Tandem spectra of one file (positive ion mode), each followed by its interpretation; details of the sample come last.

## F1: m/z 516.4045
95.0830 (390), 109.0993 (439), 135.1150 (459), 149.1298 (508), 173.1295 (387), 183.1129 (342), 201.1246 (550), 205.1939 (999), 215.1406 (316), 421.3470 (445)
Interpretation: Best ion formula, uncertain: C32H54NO4+. A better scan would help confirm this. Some main peaks are unassigned, so the spectrum may be mixed. RT = 8.7 min

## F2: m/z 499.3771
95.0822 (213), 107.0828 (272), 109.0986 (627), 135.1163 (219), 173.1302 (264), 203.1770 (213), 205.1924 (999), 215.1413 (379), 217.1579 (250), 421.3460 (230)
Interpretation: Composition C32H51O4+; not identified further. A better scan would help confirm this. Some main peaks are unassigned, so the spectrum may be mixed. RT = 8.7 min

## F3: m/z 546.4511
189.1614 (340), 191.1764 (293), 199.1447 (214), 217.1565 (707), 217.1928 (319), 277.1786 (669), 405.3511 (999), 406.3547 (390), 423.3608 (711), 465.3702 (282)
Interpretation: Best ion formula, uncertain: C34H60NO4+. A better scan would help confirm this. Some main peaks are unassigned, so the spectrum may be mixed. RT = 8.7 min

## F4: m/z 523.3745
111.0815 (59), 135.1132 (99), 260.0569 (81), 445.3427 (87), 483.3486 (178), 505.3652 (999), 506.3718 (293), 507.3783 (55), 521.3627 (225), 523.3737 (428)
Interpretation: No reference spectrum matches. Formula candidates: C29H51N2O6+ 0.72. Top candidate: [M+H]+ of C29H50N2O6. If C29H51N2O6+: fragments: 505.3652 C29H49N2O5+, 445.3427 C27H45N2O3+, 135.1132 C5H15N2O2+. Mass differences fit H2O to 505.3652. RT = 8.7 min

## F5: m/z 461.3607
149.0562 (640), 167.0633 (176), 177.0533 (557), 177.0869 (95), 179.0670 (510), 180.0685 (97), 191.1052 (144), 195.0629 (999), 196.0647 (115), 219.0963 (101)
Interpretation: Best ion formula, uncertain: C29H49O4+. A better scan would help confirm this. Some main peaks are unassigned, so the spectrum may be mixed. RT = 8.7 min

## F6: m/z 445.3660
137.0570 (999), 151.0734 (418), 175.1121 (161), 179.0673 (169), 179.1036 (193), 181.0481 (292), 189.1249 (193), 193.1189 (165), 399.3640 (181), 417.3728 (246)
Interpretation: Best ion formula, uncertain: C29H49O3+. A better scan would help confirm this. Some main peaks are unassigned, so the spectrum may be mixed. RT = 8.8 min

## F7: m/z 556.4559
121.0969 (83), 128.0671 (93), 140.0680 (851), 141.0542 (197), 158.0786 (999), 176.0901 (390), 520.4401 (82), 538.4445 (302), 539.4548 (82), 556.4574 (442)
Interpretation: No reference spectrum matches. Formula: undetermined. Mass differences fit H2O to 538.4445. By mass alone: 121.0969 C4H13N2O2+. RT = 8.8 min

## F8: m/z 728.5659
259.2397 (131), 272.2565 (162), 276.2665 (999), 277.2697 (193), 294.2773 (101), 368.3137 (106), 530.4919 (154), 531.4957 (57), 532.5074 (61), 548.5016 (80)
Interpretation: Composition C41H78NO9+; not identified further. A better scan would help confirm this. RT = 8.8 min

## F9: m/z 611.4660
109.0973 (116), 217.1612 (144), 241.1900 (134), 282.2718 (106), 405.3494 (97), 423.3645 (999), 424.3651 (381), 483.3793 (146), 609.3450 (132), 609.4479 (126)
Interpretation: Best ion formula, uncertain: C39H63O5+. A better scan would help confirm this. RT = 8.8 min

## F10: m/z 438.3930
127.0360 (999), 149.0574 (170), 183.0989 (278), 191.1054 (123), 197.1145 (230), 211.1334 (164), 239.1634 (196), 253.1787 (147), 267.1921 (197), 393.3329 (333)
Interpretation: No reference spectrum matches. Formula: undetermined. RT = 8.8 min

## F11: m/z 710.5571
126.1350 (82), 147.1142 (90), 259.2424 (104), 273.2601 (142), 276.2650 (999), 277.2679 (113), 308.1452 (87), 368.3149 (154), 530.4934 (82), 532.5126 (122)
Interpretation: Composition C41H76NO8+; not identified further. Some main peaks are unassigned, so the spectrum may be mixed. RT = 8.8 min

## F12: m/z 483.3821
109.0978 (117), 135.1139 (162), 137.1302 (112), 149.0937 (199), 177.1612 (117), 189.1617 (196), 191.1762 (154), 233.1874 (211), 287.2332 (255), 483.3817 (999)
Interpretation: Best ion formula, uncertain: C32H51O3+. A better scan would help confirm this. Some main peaks are unassigned, so the spectrum may be mixed. RT = 8.9 min

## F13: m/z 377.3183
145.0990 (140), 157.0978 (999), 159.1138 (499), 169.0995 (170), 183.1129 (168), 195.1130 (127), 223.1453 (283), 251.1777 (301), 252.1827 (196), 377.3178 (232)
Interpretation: Best ion formula, uncertain: C28H41+. A better scan would help confirm this. Some main peaks are unassigned, so the spectrum may be mixed. RT = 8.9 min

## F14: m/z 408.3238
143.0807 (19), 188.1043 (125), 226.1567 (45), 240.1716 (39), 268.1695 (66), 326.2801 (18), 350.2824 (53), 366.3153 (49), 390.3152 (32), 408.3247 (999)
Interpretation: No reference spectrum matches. Formula: undetermined. By mass alone: 143.0807 C6H11N2O2+. RT = 8.9 min

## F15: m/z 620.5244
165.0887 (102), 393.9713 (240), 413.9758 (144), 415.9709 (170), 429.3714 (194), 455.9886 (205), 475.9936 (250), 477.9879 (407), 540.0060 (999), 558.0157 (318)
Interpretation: Best ion formula, uncertain: C38H70NO5+. Some main peaks are unassigned, so the spectrum may be mixed. RT = 9.0 min

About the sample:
Sample origin: Atta texana
Mass spectrometer: maXis
Extract: dichloromethane-methanol (2:1)
Material: fungus garden
Method: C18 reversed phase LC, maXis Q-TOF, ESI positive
Setting: fungus garden layer B
Data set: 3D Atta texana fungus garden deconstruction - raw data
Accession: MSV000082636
